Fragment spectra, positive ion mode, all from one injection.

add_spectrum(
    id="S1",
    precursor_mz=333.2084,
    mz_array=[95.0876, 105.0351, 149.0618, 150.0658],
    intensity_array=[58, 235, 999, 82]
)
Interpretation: Best ion formula, uncertain: C20H29O4+. A better scan would help confirm this. RT = 5.6 min.
Peaks: m/z 95.0876 C7H11+; m/z 105.0351 C7H5O+; m/z 149.0618 C9H9O2+

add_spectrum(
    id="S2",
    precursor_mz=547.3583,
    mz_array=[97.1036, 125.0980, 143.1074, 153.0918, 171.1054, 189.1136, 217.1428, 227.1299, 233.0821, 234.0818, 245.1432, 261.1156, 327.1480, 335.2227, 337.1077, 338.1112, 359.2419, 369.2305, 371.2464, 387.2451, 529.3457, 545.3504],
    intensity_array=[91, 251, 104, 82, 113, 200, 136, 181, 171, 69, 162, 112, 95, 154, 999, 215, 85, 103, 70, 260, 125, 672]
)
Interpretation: Neutral losses: H2O to 529.3457. Low-mass fragments fit 125.0980 C8H13O+. RT = 5.6 min

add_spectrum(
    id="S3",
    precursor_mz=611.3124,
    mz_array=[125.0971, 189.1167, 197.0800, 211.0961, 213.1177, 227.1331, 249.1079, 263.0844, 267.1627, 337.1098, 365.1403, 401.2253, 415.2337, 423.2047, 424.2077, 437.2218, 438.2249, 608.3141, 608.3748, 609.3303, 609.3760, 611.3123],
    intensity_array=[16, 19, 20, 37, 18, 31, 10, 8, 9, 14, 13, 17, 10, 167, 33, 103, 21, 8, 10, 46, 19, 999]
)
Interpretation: Best ion formula, uncertain: C29H48NaO12+. RT = 5.6 min.
Peaks: m/z 125.0971 C8H13O+; m/z 249.1079 C12H18NaO4+; m/z 267.1627 C15H23O4+; m/z 365.1403 C13H26NaO10+; m/z 437.2218 C23H33O8+

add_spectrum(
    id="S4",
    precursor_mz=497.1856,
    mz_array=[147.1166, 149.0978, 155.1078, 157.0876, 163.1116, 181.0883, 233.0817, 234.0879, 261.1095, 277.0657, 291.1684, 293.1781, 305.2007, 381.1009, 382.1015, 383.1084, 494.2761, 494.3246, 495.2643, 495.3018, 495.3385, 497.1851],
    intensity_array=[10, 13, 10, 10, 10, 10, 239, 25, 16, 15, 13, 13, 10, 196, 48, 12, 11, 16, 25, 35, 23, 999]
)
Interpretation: Ion C25H30NaO9+, likely [M+Na]+ of C25H30O9; structure open. RT = 5.7 min

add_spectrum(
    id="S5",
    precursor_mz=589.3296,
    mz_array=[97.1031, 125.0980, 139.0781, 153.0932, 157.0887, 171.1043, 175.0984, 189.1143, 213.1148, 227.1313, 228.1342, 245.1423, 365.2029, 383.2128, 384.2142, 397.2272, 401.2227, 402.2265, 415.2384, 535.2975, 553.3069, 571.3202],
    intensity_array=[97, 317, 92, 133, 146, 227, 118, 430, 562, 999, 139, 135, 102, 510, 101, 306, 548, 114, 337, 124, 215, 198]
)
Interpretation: Best ion formula, uncertain: C29H49O12+. This ion alone may not settle the call. RT = 5.6 min

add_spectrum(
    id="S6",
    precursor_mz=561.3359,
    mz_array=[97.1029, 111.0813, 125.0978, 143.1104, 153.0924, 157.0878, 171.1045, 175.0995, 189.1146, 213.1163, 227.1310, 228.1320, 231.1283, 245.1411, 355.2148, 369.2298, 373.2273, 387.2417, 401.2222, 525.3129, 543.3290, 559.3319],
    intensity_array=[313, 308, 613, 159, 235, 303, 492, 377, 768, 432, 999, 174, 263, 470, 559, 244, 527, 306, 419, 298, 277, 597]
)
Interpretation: The ion is C28H49O11+. RT = 5.5 min.
Peaks: m/z 97.1029 C7H13+; m/z 111.0813 C7H11O+; m/z 125.0978 C8H13O+; m/z 153.0924 C9H13O2+; m/z 157.0878 C8H13O3+; m/z 189.1146 C9H17O4+; m/z 245.1411 C12H21O5+; m/z 355.2148 C19H31O6+; m/z 369.2298 C20H33O6+; m/z 387.2417 C20H35O7+; m/z 401.2222 C20H33O8+; m/z 525.3129 C28H45O9+ loss of 2 H2O

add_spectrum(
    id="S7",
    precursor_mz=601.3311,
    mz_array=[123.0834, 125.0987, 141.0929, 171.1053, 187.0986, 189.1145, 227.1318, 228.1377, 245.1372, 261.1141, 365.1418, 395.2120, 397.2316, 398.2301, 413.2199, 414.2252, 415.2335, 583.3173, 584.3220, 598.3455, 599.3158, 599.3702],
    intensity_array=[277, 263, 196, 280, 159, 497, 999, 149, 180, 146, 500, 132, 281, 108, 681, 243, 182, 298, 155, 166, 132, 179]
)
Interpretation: Neutral losses: H2O to 583.3173. Low-mass fragments fit 141.0929 C8H13O2+. RT = 5.7 min

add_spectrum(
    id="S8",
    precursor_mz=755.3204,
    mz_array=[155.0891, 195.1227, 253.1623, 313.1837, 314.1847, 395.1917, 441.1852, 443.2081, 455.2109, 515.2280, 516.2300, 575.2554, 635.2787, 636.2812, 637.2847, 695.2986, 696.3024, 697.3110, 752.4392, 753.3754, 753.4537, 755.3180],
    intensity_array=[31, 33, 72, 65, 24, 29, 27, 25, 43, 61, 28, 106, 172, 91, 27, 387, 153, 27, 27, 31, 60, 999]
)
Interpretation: Neutral losses: C2H4O2 to 695.2986, C6H12O6 to 575.2554. RT = 5.6 min

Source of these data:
Organism: Homo sapiens
Instrument: maXis
Preparation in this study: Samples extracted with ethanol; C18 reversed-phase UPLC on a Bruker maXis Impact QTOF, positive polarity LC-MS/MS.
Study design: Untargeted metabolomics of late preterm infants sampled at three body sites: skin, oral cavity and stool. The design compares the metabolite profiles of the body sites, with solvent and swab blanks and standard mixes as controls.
Sample: method: C18 RP-UPLC maXis Impact positive mode; material: skin swab; clinical group: healthy late preterm infant
Tags: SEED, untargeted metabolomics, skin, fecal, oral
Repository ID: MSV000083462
